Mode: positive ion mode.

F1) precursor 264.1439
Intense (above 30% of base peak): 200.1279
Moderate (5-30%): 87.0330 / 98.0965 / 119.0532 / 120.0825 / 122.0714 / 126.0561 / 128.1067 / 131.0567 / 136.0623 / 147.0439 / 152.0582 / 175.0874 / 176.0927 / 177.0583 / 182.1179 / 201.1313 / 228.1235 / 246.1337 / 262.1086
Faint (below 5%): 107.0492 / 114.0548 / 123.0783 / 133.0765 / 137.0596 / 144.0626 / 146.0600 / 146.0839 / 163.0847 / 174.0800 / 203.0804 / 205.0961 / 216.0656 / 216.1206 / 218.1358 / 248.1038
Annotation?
Likely formula C11H21NO6 ([M+H]+, ion C11H22NO6+). Likely class: Carboxylic acids and derivatives. This scan alone may not settle the call. tR 0.5 min.
Possible structures for C11H21NO6 [M+H]+ (probability): CC(C)CC(NCC(=O)C(O)C(O)CO)C(=O)O 0.17; CC(C)CC(NCC1(O)OCC(O)C1O)C(=O)O (in silico) 0.15; none of these 0.68
Fragment ions: 246.1337 C11H20NO5+; 228.1235 C11H18NO4+; 200.1279 C10H18NO3+; 182.1179 C10H16NO2+; 147.0439 C9H7O2+; 146.0600 C9H8NO+; 137.0596 C8H9O2+; 128.1067 C7H14NO+; 126.0561 C6H8NO2+; 98.0965 C6H12N+

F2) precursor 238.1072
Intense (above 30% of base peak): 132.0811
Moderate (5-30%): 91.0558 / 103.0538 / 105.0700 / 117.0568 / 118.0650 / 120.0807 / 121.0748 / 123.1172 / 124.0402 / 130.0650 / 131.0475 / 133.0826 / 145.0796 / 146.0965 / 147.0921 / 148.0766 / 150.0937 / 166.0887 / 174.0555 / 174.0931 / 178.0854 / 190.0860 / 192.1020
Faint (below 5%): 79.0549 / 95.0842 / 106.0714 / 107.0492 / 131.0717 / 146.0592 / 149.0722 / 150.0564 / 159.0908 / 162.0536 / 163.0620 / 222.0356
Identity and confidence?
Likely formula C12H15NO4 ([M+H]+, ion C12H16NO4+). This scan alone may not settle the call. tR 0.7 min.
Possible structures for C12H15NO4 [M+H]+ (probability): 1-carboxyethylphenylalanine, CC(NC(Cc1ccccc1)C(=O)O)C(=O)O 0.05; N-lactoyl-phenylalanine, CC(O)C(=O)NC(Cc1ccccc1)C(=O)O 0.05; none of these 0.90
Fragment ions: 192.1020 C11H14NO2+; 190.0860 C11H12NO2+; 174.0555 C10H8NO2+; 148.0766 C9H10NO+; 146.0965 C10H12N+; 132.0811 C9H10N+; 130.0650 C9H8N+; 124.0402 C6H6NO2+; 123.1172 C9H15+; 120.0807 C8H10N+; 118.0650 C8H8N+; 107.0492 C7H7O+; 105.0700 C8H9+; 103.0538 C8H7+

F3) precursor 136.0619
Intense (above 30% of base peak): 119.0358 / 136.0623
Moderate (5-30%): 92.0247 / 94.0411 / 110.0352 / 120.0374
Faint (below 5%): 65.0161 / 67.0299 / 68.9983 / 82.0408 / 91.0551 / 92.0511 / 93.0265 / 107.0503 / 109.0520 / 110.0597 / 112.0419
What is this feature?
Ion formula probably C5H6N5+. This spectrum alone may not be enough to confirm it. tR 0.3 min.
Fragment ions: 136.0623 C5H6N5+ (precursor); 119.0358 C5H3N4+; 94.0411 C4H4N3+; 92.0247 C4H2N3+

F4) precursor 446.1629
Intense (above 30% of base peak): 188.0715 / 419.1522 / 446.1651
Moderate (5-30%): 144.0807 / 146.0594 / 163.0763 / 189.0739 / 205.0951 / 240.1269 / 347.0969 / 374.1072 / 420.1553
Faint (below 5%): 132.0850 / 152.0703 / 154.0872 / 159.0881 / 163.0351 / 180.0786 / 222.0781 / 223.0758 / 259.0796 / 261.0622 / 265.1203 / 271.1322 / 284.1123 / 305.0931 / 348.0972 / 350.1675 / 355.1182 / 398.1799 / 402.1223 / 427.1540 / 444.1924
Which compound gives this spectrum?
Ion formula C17H29NNaO11+; adduct and structure open. This scan alone may not settle the call. tR 1.0 min.

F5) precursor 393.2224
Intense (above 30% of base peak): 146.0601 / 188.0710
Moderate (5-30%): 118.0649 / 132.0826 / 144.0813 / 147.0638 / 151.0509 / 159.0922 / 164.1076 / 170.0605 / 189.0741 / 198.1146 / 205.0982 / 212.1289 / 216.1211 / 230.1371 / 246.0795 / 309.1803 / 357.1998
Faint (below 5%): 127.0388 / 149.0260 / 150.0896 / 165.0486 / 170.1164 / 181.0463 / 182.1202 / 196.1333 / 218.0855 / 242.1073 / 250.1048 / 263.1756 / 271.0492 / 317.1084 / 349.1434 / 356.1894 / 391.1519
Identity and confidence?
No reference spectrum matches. No confident formula. Small ions: 164.1076 C10H14NO+, 159.0922 C10H11N2+, 146.0601 C9H8NO+, 144.0813 C10H10N+. tR 1.2 min.

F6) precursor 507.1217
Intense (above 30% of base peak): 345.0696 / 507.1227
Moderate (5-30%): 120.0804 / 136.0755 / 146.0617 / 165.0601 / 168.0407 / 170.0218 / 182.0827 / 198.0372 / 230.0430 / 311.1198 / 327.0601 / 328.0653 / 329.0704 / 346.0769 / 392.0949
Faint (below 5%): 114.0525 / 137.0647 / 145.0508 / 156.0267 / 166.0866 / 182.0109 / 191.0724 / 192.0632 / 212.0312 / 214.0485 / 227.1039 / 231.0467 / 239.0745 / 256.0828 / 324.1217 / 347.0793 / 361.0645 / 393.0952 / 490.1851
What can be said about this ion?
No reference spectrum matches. No confident formula. Precursor loses C6H10O5 to 345.0696, C6H12O6 to 327.0601. Small ions: 168.0407 C6H6N3O3+, 166.0866 C9H12NO2+. tR 0.6 min.

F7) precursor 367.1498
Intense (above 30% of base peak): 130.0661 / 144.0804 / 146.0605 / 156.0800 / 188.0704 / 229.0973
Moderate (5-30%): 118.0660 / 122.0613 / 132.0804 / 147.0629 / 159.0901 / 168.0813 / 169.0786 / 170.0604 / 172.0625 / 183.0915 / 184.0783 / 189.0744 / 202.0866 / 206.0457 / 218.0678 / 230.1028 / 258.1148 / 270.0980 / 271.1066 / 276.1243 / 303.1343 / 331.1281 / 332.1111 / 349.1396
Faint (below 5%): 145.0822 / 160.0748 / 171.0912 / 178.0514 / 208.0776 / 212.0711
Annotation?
[M+H]+ of C17H22N2O7, probably 1-beta-D-Glucopyranosyl-L-tryptophan, NC(Cc1cn(C2OC(CO)C(O)C(O)C2O)c2ccccc12)C(=O)O. Likely class: Nucleoside and nucleotide analogues. tR 0.9 min.
Possible structures for C17H22N2O7 [M+H]+ (probability): 1-beta-D-Glucopyranosyl-L-tryptophan, NC(Cc1cn(C2OC(CO)C(O)C(O)C2O)c2ccccc12)C(=O)O 0.71; Tryptophan 2-C-mannoside, NC(Cc1c(C2OC(CO)C(O)C(O)C2O)[nH]c2ccccc12)C(=O)O 0.09; none of these 0.20
Fragment ions: 349.1396 C17H21N2O6+; 303.1343 C16H19N2O4+; 276.1243 C15H18NO4+; 271.1066 C12H17NO6+•; 270.0980 C12H16NO6+; 229.0973 C13H13N2O2+; 206.0457 C10H8NO4+; 202.0866 C12H12NO2+; 188.0704 C11H10NO2+; 183.0915 C12H11N2+; 171.0912 C11H11N2+; 170.0604 C11H8NO+; 168.0813 C12H10N+; 146.0605 C9H8NO+; 144.0804 C10H10N+; 132.0804 C9H10N+; 130.0661 C9H8N+ indolylmethyl (quinolinium); 122.0613 C7H8NO+; 118.0660 C8H8N+

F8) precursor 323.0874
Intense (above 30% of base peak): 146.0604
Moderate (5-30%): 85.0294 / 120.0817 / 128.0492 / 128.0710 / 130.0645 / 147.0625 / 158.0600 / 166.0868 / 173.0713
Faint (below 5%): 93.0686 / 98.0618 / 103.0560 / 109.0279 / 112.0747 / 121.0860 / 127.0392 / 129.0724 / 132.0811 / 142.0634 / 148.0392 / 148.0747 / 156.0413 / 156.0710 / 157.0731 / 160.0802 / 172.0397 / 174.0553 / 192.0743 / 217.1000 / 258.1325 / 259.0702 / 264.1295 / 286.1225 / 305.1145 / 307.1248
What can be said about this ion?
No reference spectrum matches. Ranked ion formulas (unconfirmed): C14H15N2O7+, score 0.72. Top candidate: [M+H]+ of C14H14N2O7. If C14H15N2O7+: fragment formulas: 174.0553 C10H8NO2+, 173.0713 C10H9N2O+, 166.0868 C9H12NO2+, 158.0600 C10H8NO+, 146.0604 C9H8NO+, 128.0710 C6H10NO2+, 128.0492 C9H6N+, 120.0817 C8H10N+, 85.0294 C4H5O2+. tR 0.5 min.

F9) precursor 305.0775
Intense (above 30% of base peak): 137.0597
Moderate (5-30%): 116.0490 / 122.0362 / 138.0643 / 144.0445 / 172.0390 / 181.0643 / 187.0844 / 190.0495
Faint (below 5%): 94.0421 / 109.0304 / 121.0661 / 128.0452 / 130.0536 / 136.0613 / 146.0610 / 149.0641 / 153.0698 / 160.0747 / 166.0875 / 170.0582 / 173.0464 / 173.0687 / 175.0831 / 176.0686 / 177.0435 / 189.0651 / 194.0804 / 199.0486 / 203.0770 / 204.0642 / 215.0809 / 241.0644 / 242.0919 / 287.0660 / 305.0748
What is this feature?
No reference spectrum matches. Ranked ion formulas (unconfirmed): C14H13N2O6+, score 0.24. Small ions: 144.0445 C9H6NO+. tR 0.8 min.

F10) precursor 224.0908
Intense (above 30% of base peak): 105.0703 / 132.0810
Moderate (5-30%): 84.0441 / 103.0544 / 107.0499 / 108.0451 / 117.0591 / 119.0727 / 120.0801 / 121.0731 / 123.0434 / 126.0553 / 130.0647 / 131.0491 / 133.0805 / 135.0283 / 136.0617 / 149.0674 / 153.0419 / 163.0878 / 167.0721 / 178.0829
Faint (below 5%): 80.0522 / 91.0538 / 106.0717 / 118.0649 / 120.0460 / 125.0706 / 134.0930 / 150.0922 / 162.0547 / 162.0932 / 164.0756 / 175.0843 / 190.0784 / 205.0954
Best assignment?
Tentatively 2-(carboxymethylamino)-3-phenylpropanoic acid, O=C(O)CNC(Cc1ccccc1)C(=O)O (C11H13NO4, [M+H]+). Likely class: Carboxylic acids and derivatives. tR 0.6 min.
Possible structures for C11H13NO4 [M+H]+ (probability): 2-(carboxymethylamino)-3-phenylpropanoic acid, O=C(O)CNC(Cc1ccccc1)C(=O)O 0.57; none of these 0.43
Fragment ions: 162.0547 C9H8NO2+; 136.0617 C4H10NO4+; 132.0810 C9H10N+; 131.0491 C9H7O+; 130.0647 C9H8N+; 126.0553 C6H8NO2+; 123.0434 C7H7O2+; 108.0451 C6H6NO+; 107.0499 C7H7O+; 105.0703 C8H9+; 103.0544 C8H7+; 91.0538 C7H7+; 84.0441 C4H6NO+

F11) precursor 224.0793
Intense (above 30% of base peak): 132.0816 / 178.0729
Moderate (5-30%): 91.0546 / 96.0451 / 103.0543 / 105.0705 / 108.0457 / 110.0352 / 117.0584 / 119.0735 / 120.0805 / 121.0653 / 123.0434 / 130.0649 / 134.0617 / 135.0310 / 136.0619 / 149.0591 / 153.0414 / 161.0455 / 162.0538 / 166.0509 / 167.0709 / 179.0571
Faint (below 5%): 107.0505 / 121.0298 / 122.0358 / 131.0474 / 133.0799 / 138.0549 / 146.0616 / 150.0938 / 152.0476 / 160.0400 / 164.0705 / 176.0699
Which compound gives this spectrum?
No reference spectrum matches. No confident formula. Precursor loses CH3NO to 179.0571. Small ions: 167.0709 C9H11O3+, 136.0619 C5H6N5+, 121.0653 C8H9O+, 110.0352 C4H4N3O+, 105.0705 C8H9+, 103.0543 C8H7+, 91.0546 C7H7+. tR 0.5 min.

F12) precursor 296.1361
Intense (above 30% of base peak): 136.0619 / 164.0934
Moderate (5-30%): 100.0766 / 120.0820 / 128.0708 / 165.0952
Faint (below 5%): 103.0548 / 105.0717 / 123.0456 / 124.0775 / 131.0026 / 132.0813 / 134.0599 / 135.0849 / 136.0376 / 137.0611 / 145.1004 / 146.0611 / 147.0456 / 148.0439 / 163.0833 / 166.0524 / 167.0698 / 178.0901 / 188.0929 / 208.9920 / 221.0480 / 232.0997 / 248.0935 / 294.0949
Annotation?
Likely formula C12H17N5O4 ([M+H]+, ion C12H18N5O4+). Likely class: Purine nucleosides. tR 1.4 min.
Possible structures for C12H17N5O4 [M+H]+ (probability): n6-ethyladenosine, CCNc1ncnc2c1ncn2C1OC(CO)C(O)C1O 0.36; none of these 0.64
Fragment ions: 164.0934 C7H10N5+; 136.0619 C5H6N5+; 128.0708 C6H10NO2+; 120.0820 C8H10N+; 100.0766 C5H10NO+

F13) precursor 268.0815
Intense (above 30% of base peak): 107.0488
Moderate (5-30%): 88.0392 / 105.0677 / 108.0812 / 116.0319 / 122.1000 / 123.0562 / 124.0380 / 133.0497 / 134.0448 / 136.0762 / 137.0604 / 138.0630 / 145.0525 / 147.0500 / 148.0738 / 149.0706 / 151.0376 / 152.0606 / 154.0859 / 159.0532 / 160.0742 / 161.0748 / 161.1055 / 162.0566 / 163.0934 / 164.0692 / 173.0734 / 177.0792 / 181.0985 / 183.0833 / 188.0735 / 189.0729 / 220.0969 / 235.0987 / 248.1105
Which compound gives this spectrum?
Ion formula probably C12H14NO6+. Likely class: Carboxylic acids and derivatives. tR 0.9 min.
Possible structures for C12H13NO6 [M+H]+ (probability): 2-[[2-(4-hydroxyphenyl)acetyl]amino]butanedioic acid, O=C(O)CC(NC(=O)Cc1ccc(O)cc1)C(=O)O (in silico) 0.11; none of these 0.89
Fragment ions: 154.0859 C8H12NO2+; 137.0604 C8H9O2+; 136.0762 C8H10NO+; 134.0448 C4H8NO4+; 133.0497 C5H9O4+; 108.0812 C7H10N+; 107.0488 C7H7O+; 88.0392 C3H6NO2+

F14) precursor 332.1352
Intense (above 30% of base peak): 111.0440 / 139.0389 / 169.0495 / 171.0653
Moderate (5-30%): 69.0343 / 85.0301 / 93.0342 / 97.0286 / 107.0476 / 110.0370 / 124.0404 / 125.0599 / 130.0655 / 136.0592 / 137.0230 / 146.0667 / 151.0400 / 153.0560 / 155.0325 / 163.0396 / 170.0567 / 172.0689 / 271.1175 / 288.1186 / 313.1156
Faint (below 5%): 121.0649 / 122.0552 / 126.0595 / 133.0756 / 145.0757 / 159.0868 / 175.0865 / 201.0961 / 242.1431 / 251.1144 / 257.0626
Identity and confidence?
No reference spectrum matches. Ranked ion formulas (unconfirmed): C15H18N5O4+, score 0.19. Small ions: 170.0567 C6H8N3O3+, 139.0389 C7H7O3+, 130.0655 C9H8N+, 125.0599 C7H9O2+, 111.0440 C6H7O2+, 97.0286 C5H5O2+. tR 0.9 min.

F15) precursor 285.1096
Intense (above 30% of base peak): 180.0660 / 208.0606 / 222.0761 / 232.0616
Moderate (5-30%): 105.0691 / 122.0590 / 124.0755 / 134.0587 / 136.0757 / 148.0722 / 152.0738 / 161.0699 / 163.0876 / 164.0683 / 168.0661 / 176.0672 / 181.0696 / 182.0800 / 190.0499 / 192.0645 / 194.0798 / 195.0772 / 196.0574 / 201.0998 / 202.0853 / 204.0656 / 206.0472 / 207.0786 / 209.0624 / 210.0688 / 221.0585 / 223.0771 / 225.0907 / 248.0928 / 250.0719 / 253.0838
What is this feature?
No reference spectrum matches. No confident formula. Precursor loses CH4O to 253.0838, H2O + NH3 to 250.0719. Small ions: 168.0661 C8H10NO3+, 136.0757 C8H10NO+. tR 0.7 min.

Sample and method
Source given for the study: Rhinoceros
MS platform: maXis
Preparation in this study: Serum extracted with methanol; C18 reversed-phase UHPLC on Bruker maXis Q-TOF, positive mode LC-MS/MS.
Study design: Serum metabolomes of three rhinoceros species (black, greater one-horned, southern white) were profiled by untargeted LC-MS/MS. Serum was analysed undigested and after in vitro digestion, with blanks, pools and standards as controls.
Study: SD Zoo - Rhino serum - 2020
